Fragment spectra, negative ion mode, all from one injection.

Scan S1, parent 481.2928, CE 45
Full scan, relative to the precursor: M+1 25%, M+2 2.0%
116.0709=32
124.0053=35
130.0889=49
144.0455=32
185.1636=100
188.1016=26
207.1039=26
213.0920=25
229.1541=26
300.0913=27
Fragments with one fitting formula: 130.0889 C6H12NO2-, 116.0709 C5H10NO2-. Formula: undetermined. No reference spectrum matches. Retention 260 s.

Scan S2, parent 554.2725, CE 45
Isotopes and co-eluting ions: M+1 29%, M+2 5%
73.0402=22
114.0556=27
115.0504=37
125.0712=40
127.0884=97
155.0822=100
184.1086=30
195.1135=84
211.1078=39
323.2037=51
Fragments with one fitting formula: 115.0504 C4H7N2O2-, 73.0402 C2H5N2O-. Ranked ion formulas (unconfirmed): C26H40N3O10-, score 0.12. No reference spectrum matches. Retention 266 s.

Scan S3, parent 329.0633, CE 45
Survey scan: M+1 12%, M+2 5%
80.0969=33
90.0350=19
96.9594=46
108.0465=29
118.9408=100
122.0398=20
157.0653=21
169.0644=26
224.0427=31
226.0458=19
Fragments with one fitting formula: 108.0465 C6H6NO-, 90.0350 C6H4N-. Formula: undetermined. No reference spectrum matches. Retention 268 s.

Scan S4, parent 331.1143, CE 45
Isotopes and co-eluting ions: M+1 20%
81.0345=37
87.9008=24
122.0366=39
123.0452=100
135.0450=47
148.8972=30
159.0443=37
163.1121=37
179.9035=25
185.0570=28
Mass differences fit C6H10O4 to 185.0570. Ranked ion formulas (unconfirmed): C13H19N2O8-, score 0.23. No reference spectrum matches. Retention 278 s.

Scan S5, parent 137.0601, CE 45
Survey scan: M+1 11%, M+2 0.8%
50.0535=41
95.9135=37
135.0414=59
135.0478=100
Best ion formula, uncertain: C8H9O2-. Some main peaks are unassigned, so the spectrum may be mixed. Retention 279 s.

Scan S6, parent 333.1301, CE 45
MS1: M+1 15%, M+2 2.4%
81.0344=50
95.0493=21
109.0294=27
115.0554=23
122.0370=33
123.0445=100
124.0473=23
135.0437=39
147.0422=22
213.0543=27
Fragments with one fitting formula: 115.0554 C9H7-. Formula: undetermined. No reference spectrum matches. Retention 282 s.

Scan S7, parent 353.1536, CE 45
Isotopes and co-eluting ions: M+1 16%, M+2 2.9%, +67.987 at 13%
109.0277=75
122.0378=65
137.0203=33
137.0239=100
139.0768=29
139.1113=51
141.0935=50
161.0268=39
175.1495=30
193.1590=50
Fragments with one fitting formula: 141.0935 C8H13O2-. Formula: undetermined. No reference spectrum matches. Retention 286 s.

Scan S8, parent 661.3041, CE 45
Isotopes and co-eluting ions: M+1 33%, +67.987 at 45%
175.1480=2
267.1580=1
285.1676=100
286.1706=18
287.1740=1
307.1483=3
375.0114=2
Ranked ion formulas (unconfirmed): C38H45O10-, score 0.44. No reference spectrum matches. Retention 291 s.

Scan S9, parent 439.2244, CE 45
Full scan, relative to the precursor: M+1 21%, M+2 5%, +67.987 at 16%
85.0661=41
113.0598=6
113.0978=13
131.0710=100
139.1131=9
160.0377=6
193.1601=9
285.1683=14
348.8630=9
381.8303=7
Ranked ion formulas (unconfirmed): C25H31N2O5-, score 0.48. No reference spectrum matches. Retention 291 s.

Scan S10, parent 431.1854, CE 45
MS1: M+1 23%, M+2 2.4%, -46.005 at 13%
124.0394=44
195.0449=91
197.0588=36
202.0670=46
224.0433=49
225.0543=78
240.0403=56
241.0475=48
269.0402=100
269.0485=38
Ranked ion formulas (unconfirmed): C19H31N2O7S-, score 0.23. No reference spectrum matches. Retention 295 s.

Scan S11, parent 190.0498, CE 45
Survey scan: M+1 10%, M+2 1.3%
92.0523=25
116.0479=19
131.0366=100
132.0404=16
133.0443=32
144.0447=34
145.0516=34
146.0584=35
Composition C10H8NO3-; not identified further. Retention 299 s.

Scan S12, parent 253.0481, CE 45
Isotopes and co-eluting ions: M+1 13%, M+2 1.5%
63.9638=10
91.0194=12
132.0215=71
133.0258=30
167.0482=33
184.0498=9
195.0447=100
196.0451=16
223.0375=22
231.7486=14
Mass differences fit CH2O to 223.0375, C3H2O3 to 167.0482. Formula: undetermined. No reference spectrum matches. Retention 305 s.

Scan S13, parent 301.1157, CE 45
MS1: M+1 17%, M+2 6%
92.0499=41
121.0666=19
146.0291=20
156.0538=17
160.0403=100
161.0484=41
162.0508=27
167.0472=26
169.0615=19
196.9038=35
Ranked ion formulas (unconfirmed): C11H17N4O6-, score 0.28. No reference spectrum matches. Retention 310 s.

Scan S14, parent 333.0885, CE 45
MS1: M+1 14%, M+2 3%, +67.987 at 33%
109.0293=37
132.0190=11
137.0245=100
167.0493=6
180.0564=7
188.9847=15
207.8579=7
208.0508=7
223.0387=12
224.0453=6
Ranked ion formulas (unconfirmed): C11H17N4O6S-, score 0.09. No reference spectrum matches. Retention 319 s.

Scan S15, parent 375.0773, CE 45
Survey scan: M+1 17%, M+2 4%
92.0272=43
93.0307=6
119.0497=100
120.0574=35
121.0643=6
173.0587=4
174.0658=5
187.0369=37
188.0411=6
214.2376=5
Ranked ion formulas (unconfirmed): C16H15N4O5S-, score 0.35. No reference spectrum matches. Retention 329 s.

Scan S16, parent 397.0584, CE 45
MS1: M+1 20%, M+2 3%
92.0262=17
119.0502=100 [C8H7O-]
120.0575=46
122.0717=12
139.0860=18
143.0497=13 [C10H7O-]
145.0279=11
161.0230=10 [C9H5O3-]
187.0368=84
240.1147=13
Ion C17H17O9S-, likely [M+HCOO]- of C16H16O7S; structure open. Another ion of the same compound would help confirm this. (p = 0.85). Retention 331 s.

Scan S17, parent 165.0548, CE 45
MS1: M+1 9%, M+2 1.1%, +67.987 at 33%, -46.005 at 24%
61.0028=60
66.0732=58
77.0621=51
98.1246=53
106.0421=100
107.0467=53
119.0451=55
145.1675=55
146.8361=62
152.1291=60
Best ion formula, uncertain: C9H9O3-. Some main peaks are unassigned, so the spectrum may be mixed. Retention 332 s.

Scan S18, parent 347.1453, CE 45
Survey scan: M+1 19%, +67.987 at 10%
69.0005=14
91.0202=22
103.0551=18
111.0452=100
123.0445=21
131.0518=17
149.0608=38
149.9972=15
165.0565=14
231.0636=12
Ranked ion formulas (unconfirmed): C14H23N2O8-, score 0.45. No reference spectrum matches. Retention 341 s.

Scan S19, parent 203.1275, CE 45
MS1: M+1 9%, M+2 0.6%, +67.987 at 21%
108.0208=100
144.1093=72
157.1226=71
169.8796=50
Best ion formula, uncertain: C10H19O4-. Retention 349 s.

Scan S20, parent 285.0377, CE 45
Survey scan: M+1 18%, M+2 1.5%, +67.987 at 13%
108.0204=45
109.0298=69
148.0147=41
159.0461=31
167.0495=28 [C12H7O-]
183.0438=73
199.0369=54
211.0389=100 [C11H6F3O-]
226.0253=28
227.0309=49 [C11H6F3O2-]
Best ion formula, uncertain: C13H8F3O4-. (p = 0.58). Retention 351 s.

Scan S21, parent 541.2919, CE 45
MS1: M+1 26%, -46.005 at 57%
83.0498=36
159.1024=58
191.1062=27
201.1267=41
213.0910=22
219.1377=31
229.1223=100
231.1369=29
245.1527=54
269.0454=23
Ranked ion formulas (unconfirmed): C30H41N2O7-, score 0.14. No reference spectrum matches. Retention 354 s.

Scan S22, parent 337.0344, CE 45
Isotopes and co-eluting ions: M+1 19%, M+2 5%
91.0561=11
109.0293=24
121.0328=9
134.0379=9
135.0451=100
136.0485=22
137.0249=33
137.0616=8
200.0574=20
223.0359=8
Fragments with one fitting formula: 91.0561 C7H7-. Ranked ion formulas (unconfirmed): C10H13N2O9S-, score 0.36. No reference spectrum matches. Retention 361 s.

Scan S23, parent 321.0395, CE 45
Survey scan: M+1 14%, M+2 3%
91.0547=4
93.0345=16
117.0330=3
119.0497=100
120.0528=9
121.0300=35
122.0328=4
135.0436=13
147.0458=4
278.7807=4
Ranked ion formulas (unconfirmed): C12H10N4O5P-, score 0.09. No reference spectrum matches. Retention 364 s.

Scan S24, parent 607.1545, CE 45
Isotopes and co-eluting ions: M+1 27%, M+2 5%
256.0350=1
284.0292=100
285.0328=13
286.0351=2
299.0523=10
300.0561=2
Ranked ion formulas (unconfirmed): C25H27N4O14-, score 0.20. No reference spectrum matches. Retention 368 s.

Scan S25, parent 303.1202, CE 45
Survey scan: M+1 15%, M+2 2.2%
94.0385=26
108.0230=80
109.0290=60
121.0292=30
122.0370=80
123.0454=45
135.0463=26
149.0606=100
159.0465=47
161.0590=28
Formula: undetermined. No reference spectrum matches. Retention 372 s.

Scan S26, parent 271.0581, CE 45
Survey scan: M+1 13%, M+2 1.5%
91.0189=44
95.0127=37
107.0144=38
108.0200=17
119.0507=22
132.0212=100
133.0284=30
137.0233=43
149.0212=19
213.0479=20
Formula: undetermined. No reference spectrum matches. Retention 373 s.

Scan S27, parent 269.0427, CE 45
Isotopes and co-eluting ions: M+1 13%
117.0345=64
132.0213=63
133.0290=44 [C8H5O2-]
141.0346=43
167.0500=47
182.0374=33
183.0442=43
195.0436=99 [C11H6F3-]
210.0294=31
211.0388=100 [C11H6F3O-]
Best ion formula, uncertain: C13H8F3O3-. (p = 0.63). Retention 376 s.

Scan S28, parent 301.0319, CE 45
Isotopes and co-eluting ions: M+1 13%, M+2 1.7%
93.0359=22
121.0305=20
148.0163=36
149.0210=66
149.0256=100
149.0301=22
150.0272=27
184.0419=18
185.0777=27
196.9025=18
Ranked ion formulas (unconfirmed): C11H13N2O4S2-, score 0.23. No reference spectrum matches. Retention 382 s.

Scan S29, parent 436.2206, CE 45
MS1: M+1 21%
79.9575=6
93.0341=6 [C6H5O-]
117.0349=13 [C8H5O-]
119.0503=100 [C8H7O-]
120.0536=13
132.0582=5
145.0288=16 [C9H5O2-]
178.0167=9
278.1048=6
290.1827=6
Ion C25H30N3O4-, likely [M-H]- of C25H31N3O4; structure open. (p = 0.87). Retention 383 s.
Structure candidates for C25H31N3O4 [M-H]-, most likely first: Dicoumaroyl Spermidine, O=C(C=Cc1ccc(O)cc1)NCCCCNCCCNC(=O)C=Cc1ccc(O)cc1: 12%; NCCCNCCCCN(C(=O)C=Cc1ccc(O)cc1)C(=O)C=Cc1ccc(O)cc1: 11%; other: 77%

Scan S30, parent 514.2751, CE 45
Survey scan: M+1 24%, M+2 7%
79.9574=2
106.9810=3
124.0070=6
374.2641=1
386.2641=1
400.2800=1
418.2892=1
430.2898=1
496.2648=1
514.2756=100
Mass differences fit H2O to 496.2648. Ranked ion formulas (unconfirmed): C28H40N3O4S-, score 0.26. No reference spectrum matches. Retention 384 s.

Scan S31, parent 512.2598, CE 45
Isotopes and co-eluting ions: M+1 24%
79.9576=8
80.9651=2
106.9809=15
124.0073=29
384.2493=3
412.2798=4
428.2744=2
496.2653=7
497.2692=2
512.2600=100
Ranked ion formulas (unconfirmed): C28H38N3O4S-, score 0.15. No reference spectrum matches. Retention 388 s.

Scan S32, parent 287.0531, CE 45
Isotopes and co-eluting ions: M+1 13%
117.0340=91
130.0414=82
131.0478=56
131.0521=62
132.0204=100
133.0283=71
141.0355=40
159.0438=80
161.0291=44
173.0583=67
Formula: undetermined. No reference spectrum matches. Retention 393 s.

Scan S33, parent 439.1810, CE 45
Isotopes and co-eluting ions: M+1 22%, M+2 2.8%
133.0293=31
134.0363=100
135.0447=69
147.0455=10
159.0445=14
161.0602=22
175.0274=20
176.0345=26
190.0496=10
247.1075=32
Ranked ion formulas (unconfirmed): C23H27N4O3S-, score 0.32. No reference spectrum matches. Retention 401 s.

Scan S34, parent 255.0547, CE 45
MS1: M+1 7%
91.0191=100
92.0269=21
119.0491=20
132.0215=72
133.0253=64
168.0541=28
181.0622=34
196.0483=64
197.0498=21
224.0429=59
Ranked ion formulas (unconfirmed): C10H12N2O4P-, score 0.54. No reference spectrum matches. Retention 401 s.

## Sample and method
Mass spectrometer: Waters SYNAPT G2-S
